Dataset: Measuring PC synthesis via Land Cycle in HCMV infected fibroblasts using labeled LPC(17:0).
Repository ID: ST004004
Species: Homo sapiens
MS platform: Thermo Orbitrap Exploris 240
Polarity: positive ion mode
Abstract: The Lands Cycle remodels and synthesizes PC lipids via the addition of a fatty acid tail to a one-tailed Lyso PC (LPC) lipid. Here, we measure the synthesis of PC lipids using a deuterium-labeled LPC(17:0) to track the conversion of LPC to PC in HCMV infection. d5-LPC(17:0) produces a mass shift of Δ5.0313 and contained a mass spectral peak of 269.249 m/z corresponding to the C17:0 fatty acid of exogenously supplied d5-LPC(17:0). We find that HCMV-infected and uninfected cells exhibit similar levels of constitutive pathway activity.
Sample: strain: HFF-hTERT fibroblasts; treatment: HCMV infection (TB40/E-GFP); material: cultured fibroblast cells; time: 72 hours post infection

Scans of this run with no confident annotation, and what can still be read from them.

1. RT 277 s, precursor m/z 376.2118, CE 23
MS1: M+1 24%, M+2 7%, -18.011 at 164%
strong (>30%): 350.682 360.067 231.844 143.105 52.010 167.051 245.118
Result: Best ion formula, uncertain: C21H30NO5+. This scan alone may not settle the call.

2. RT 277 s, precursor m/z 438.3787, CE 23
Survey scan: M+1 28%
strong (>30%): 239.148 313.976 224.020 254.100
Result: Best ion formula, uncertain: C23H52NO6+. This scan alone may not settle the call.

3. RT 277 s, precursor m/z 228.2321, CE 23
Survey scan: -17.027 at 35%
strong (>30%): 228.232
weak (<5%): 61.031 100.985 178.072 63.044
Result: Best ion formula, uncertain: C14H30NO+. This scan alone may not settle the call.

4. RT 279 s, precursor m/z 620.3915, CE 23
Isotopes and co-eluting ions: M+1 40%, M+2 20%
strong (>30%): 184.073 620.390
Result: Best ion formula, uncertain: C31H59NO9P+.
Peak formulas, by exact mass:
m/z 184.073 C5H15NO4P+
m/z 620.390 precursor

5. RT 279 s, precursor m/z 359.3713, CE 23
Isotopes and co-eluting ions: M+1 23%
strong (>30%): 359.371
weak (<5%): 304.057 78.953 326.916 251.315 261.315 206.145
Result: Best ion formula, uncertain: C22H48NO2+. What was isolated is the M+1 isotope of that ion.

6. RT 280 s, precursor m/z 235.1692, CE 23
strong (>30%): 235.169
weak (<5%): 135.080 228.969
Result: Best ion formula, uncertain: C15H23O2+. (p = 0.83).
Peak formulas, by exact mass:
m/z 135.080 C9H11O+
m/z 235.169 precursor

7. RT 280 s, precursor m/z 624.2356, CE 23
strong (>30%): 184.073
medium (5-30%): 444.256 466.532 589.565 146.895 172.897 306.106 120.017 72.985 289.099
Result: Unassigned. The spectrum may be mixed.

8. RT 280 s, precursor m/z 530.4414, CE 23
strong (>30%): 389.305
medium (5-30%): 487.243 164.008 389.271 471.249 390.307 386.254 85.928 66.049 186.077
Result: Best ion formula, uncertain: C30H60NO6+. Much of the strong signal is not assigned to this ion. The spectrum may be mixed.
